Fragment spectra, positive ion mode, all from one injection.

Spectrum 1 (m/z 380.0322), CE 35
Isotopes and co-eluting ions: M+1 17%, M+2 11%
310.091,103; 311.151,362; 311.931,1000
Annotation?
Reads as inorganic or metal-containing ion. A better scan would help confirm this. Estimated probability 0.78. Retention time: 9.0 min.

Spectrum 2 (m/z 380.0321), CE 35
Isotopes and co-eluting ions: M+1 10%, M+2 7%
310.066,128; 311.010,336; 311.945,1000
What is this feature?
Reads as inorganic or metal-containing ion. A better scan would help confirm this. Estimated probability 0.78. Retention time: 9.1 min.

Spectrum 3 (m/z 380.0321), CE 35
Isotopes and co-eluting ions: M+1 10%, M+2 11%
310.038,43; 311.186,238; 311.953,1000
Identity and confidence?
Reads as inorganic or metal-containing ion. A better scan would help confirm this. Estimated probability 0.78. Retention time: 9.0 min.

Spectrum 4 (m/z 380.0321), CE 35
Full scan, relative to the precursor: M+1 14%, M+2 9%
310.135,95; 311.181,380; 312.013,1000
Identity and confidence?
Reads as inorganic or metal-containing ion. A better scan would help confirm this. Estimated probability 0.78. Retention time: 9.0 min.

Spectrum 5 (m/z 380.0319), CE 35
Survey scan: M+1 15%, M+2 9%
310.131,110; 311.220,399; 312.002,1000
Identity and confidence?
Reads as inorganic or metal-containing ion. A better scan would help confirm this. Estimated probability 0.78. Retention time: 9.1 min.

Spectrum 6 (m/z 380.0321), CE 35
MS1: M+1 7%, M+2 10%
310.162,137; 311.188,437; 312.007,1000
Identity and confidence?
Reads as inorganic or metal-containing ion. A better scan would help confirm this. Estimated probability 0.78. Retention time: 9.2 min.

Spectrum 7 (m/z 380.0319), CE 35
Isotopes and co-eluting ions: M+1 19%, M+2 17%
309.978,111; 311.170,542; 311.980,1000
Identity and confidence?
Reads as inorganic or metal-containing ion. Estimated probability 0.80. Retention time: 8.9 min.

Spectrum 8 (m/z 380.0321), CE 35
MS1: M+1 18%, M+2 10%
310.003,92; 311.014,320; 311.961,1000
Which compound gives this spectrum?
Reads as inorganic or metal-containing ion. A better scan would help confirm this. Estimated probability 0.78. Retention time: 9.1 min.

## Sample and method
Study organism: Spinacia oleracea
MS platform: LTQ-FT (Thermo Fisher Scientific)
This injection: tissue: leaf; organism: Spinacia oleracea; cultivar: Wasesaradaakari; treatment: no film
Repository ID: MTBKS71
